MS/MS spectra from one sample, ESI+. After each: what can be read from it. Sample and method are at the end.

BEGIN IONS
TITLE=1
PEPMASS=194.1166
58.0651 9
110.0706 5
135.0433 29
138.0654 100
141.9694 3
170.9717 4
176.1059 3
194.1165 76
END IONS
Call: Ion formula C11H16NO2+; adduct and structure open. A better scan would help confirm this. Retention 3.1 min.

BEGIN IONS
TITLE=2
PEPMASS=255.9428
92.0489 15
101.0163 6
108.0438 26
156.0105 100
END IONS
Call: Reads as inorganic or metal-containing ion. A better scan would help confirm this. Estimated probability 0.78. Retention 3.0 min.

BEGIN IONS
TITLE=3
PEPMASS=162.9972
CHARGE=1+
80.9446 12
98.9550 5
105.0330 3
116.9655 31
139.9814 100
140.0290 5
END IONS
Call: Reads as inorganic or metal-containing ion. Estimated probability 0.80. Retention 3.2 min.

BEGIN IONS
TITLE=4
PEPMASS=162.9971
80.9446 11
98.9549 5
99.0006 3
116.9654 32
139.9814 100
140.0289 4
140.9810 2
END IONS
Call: Reads as inorganic or metal-containing ion. Estimated probability 0.80. Retention 2.9 min.

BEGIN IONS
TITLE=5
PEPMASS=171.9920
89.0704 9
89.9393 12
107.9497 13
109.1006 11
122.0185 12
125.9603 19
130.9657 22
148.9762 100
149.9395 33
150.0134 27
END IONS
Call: Reads as inorganic or metal-containing ion. Estimated probability 0.80. Retention 3.2 min.

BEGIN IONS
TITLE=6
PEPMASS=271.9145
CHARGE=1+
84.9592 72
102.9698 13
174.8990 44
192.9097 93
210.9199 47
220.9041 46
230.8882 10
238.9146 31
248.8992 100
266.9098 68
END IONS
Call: Reads as inorganic or metal-containing ion. Estimated probability 0.80. Retention 2.8 min.

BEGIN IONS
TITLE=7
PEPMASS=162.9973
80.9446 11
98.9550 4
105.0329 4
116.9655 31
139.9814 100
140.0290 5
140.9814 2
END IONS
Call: Reads as inorganic or metal-containing ion. Estimated probability 0.80. Retention 3.0 min.

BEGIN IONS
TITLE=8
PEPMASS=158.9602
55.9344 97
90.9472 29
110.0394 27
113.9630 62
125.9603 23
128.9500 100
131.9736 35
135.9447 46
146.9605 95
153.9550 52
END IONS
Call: Reads as inorganic or metal-containing ion. Estimated probability 0.80. Retention 3.0 min.

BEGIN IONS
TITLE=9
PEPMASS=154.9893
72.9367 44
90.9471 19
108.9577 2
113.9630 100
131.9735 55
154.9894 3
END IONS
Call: Reads as inorganic or metal-containing ion. Estimated probability 0.80. Retention 3.3 min.

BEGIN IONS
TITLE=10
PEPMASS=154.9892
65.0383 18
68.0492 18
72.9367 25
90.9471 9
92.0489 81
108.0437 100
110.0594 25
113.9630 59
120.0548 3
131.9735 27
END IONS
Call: Reads as inorganic or metal-containing ion. A better scan would help confirm this. Estimated probability 0.78. Retention 2.9 min.

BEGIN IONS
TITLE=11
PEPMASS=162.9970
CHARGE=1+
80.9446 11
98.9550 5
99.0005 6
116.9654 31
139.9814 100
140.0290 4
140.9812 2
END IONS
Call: Reads as inorganic or metal-containing ion. Estimated probability 0.80. Retention 2.8 min.

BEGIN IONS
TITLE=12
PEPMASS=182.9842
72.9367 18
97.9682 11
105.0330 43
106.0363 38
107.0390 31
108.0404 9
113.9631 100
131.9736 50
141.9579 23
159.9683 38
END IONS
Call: Reads as inorganic or metal-containing ion. Estimated probability 0.80. Retention 3.1 min.

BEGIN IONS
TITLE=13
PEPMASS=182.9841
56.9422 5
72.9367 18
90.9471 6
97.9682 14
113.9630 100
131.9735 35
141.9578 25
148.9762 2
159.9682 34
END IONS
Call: Reads as inorganic or metal-containing ion. Estimated probability 0.80. Retention 2.9 min.

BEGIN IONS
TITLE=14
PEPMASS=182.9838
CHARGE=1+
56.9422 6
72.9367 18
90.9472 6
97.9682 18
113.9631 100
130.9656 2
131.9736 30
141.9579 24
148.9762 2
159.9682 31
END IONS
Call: Reads as inorganic or metal-containing ion. Estimated probability 0.80. Retention 3.0 min.

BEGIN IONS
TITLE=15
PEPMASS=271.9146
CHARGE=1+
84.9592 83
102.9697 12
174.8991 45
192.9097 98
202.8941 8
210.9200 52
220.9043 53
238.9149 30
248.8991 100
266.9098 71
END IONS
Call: Reads as inorganic or metal-containing ion. Estimated probability 0.80. Retention 2.9 min.

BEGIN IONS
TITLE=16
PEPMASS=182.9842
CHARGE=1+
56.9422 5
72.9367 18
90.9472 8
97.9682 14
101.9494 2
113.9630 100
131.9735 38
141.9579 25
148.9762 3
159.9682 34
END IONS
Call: Reads as inorganic or metal-containing ion. Estimated probability 0.80. Retention 3.2 min.

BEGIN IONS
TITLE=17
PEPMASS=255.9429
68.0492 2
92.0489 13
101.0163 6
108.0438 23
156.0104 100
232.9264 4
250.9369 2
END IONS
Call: Reads as inorganic or metal-containing ion. A better scan would help confirm this. Estimated probability 0.78. Retention 3.2 min.

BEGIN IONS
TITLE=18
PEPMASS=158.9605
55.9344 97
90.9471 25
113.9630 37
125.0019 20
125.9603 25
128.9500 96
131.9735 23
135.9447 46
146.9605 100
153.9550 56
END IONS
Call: Reads as inorganic or metal-containing ion. Estimated probability 0.80. Retention 3.2 min.

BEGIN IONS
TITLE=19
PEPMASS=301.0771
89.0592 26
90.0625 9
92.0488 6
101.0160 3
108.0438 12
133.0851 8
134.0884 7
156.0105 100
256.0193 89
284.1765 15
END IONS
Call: Losses from the precursor: C2H7N to 256.0193. Low-mass fragments fit 133.0851 C6H13O3+, 108.0438 C6H6NO+, 92.0488 C6H6N+, 89.0592 C4H9O2+. Possible markers: 89.0592 (polyethylene glycol unit). Candidate ion formulas, none certain: C11H17N4O2S2+ (64% of fragment height). Retention 2.8 min.

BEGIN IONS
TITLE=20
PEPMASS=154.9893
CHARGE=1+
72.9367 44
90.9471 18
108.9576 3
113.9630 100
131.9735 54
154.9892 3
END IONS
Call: Reads as inorganic or metal-containing ion. Estimated probability 0.80. Retention 3.2 min.

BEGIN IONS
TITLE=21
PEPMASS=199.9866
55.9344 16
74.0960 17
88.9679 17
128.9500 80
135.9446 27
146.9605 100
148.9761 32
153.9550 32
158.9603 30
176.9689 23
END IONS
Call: Reads as inorganic or metal-containing ion. Estimated probability 0.80. Retention 3.0 min.

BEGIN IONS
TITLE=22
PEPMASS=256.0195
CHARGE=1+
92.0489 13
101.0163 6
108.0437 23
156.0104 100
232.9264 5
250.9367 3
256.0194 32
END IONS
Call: Tentatively Sulfathiazole, Nc1ccc(S(=O)(=O)Nc2nccs2)cc1 (C9H9N3O2S2, [M+H]+). Class: Benzene and substituted derivatives. Estimated probability 0.68. Retention 3.2 min.
Chance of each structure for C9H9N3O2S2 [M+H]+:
- Sulfathiazole, Nc1ccc(S(=O)(=O)Nc2nccs2)cc1 68%
- something else 32%
Peaks:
- 256.0194: C9H10N3O2S2+ (precursor)
- 156.0104: C6H6NO2S+
- 108.0437: C6H6NO+
- 101.0163: C3H5N2S+
- 92.0489: C6H6N+

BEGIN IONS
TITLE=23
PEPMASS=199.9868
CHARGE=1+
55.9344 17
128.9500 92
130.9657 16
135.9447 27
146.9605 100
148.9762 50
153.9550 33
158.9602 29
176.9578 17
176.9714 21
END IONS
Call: Reads as inorganic or metal-containing ion. Estimated probability 0.80. Retention 3.2 min.

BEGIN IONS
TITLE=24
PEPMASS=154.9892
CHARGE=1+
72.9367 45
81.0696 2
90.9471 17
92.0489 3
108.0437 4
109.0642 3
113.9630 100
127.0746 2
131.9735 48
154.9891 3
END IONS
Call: Reads as inorganic or metal-containing ion. Estimated probability 0.80. Retention 3.0 min.

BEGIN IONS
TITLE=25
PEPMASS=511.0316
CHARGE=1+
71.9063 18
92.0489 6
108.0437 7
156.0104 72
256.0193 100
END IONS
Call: The ion at 256.0193 would be the monomer if this is a proton-bound dimer. Low-mass fragments fit 108.0437 C6H6NO+, 92.0489 C6H6N+. Retention 2.9 min.

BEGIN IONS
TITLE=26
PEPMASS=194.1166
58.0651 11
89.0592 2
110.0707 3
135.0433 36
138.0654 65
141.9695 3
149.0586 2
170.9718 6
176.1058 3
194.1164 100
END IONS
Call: Ion formula C11H16NO2+; adduct and structure open. A better scan would help confirm this. Retention 3.2 min.

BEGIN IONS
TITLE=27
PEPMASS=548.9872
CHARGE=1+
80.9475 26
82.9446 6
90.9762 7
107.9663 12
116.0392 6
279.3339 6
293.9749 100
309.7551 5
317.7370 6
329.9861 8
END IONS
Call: Reads as inorganic or metal-containing ion. Estimated probability 0.65. Retention 2.9 min.

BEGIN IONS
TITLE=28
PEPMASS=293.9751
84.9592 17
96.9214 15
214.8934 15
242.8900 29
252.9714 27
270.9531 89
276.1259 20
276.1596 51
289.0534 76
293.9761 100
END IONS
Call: Ion formula C9H9KN3O2S2+; adduct and structure open. Another ion of the same compound would help confirm this. Retention 3.0 min.

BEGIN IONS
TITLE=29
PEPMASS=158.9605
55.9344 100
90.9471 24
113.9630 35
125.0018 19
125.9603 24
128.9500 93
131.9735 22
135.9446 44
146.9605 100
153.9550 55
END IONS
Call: Reads as inorganic or metal-containing ion. Estimated probability 0.80. Retention 3.1 min.

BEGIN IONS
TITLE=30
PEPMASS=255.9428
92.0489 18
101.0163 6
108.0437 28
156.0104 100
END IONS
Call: Reads as inorganic or metal-containing ion. A better scan would help confirm this. Estimated probability 0.78. Retention 2.8 min.

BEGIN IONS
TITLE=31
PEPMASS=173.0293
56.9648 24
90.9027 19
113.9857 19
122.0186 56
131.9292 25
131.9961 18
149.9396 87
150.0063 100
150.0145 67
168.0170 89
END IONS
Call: No annotation. Retention 3.1 min.

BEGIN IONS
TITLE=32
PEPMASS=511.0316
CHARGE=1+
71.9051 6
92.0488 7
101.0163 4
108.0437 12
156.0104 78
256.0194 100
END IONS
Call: The ion at 256.0194 would be the monomer if this is a proton-bound dimer. Low-mass fragments fit 108.0437 C6H6NO+, 92.0488 C6H6N+. Retention 2.8 min.

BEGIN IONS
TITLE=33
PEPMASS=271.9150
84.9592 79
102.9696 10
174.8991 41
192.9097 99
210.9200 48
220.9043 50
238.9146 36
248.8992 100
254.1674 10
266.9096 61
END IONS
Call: Reads as inorganic or metal-containing ion. Estimated probability 0.80. Retention 3.2 min.

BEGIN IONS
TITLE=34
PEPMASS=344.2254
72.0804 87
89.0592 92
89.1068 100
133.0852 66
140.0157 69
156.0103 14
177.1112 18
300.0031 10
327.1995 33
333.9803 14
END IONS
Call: Best ion formula, uncertain: C14H34NO8+. Class: Organooxygen compounds. A better scan would help confirm this. Estimated probability 0.89. Retention 2.8 min.
Peaks:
- 327.1995: C14H31O8+ loss of NH3
- 177.1112: C8H17O4+
- 133.0852: C6H13O3+
- 89.0592: C4H9O2+

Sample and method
Run type: pooled QC
Method: laboratory 30
Project: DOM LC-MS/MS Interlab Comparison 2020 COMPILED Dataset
